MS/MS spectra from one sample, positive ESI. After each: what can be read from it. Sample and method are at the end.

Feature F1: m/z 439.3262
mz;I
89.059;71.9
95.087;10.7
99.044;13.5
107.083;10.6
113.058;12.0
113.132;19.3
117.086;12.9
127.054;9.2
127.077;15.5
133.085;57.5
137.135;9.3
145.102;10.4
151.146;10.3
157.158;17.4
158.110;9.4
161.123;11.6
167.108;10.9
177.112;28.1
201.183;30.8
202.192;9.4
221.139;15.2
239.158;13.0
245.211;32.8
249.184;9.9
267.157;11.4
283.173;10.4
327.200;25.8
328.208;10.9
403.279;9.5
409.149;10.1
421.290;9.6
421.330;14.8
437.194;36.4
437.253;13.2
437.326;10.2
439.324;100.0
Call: Composition C22H47O8+; not identified further. A better scan would help confirm this. RT 5.5 min.

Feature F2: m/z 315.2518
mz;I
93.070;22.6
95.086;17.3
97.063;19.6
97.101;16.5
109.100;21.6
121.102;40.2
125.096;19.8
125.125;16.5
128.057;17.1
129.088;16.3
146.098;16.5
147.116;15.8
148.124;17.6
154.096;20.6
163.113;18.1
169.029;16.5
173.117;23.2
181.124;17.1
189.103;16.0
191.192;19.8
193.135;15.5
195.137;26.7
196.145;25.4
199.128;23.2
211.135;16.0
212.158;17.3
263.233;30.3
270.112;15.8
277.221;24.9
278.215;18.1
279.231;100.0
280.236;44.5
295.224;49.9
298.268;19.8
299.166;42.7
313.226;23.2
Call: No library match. Formula: undetermined. Mass differences fit 2 H2O to 279.231. Small ions: 125.096 C8H13O+, 97.101 C7H13+, 95.086 C7H11+, 93.070 C7H9+. RT 5.6 min.

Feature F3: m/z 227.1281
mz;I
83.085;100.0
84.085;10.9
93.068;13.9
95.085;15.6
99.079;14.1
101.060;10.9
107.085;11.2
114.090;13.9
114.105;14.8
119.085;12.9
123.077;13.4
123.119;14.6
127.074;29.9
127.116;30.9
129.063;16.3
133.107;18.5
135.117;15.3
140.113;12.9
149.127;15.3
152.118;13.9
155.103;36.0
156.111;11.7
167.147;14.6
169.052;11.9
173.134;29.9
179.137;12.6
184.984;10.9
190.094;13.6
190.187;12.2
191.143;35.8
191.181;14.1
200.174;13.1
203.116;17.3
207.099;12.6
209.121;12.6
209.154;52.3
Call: Composition C12H19O4+; not identified further. Much of the strong signal is not assigned to this ion. RT 5.4 min.

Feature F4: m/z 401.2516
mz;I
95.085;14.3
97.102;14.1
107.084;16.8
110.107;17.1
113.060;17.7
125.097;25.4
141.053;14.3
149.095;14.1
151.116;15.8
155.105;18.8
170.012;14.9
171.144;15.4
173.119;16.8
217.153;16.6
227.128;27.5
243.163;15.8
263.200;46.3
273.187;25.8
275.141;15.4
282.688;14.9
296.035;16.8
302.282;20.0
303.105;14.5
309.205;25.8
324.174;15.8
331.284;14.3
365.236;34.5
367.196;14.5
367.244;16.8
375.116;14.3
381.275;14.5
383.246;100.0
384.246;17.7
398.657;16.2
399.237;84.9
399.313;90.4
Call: Best ion formula, uncertain: C21H37O7+. A better scan would help confirm this. RT 4.8 min.

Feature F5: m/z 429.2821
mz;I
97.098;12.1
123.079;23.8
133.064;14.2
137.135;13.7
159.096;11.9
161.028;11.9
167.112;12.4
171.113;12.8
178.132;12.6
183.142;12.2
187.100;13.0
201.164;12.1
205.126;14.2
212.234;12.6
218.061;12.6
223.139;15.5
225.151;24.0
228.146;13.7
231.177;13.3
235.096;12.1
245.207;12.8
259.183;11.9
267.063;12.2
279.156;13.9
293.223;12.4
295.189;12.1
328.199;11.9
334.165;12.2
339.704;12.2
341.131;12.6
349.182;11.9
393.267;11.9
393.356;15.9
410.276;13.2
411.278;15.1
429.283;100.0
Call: Best ion formula, uncertain: C21H42NaO7+. This ion alone may not settle the call. Much of the strong signal is not assigned to this ion. RT 5.3 min.

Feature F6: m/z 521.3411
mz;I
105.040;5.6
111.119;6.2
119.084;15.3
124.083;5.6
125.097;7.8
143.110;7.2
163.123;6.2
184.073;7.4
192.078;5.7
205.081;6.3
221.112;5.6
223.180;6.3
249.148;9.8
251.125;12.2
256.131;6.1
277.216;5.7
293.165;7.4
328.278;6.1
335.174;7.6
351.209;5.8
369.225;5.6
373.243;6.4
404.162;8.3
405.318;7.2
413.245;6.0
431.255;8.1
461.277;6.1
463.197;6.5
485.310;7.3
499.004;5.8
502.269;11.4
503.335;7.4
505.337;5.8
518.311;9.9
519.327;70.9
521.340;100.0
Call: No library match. Formula: undetermined. Small ions: 125.097 C8H13O+. RT 4.8 min.

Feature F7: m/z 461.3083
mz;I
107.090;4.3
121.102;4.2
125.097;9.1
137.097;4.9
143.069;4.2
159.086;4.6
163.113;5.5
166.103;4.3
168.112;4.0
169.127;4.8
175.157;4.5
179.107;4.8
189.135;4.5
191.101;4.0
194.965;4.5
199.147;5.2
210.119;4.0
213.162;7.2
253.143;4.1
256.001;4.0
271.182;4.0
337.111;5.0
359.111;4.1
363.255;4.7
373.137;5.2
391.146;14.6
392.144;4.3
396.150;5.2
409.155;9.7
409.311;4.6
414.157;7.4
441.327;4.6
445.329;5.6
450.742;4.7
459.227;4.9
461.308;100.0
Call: Best ion formula, uncertain: C22H46NaO8+. This ion alone may not settle the call. RT 5.5 min.

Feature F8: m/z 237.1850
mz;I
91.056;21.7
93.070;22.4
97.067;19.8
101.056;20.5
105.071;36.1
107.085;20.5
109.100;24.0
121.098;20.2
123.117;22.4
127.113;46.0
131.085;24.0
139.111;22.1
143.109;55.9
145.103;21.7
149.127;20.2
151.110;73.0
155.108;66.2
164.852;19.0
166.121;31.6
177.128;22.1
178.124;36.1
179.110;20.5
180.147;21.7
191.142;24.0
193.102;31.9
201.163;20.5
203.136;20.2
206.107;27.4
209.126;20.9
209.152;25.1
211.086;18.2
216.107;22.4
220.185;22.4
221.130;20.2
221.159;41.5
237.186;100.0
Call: Composition C15H25O2+; not identified further. Much of the strong signal is not assigned to this ion. RT 5.1 min.

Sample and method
Listed for the study as a whole: Homo sapiens, environmental samples
Mass spectrometer: maXis
Preparation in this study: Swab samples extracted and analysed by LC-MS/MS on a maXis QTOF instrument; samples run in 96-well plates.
Sample metadata: material: house floor surface
Dataset: Amazon skin and environmental samples
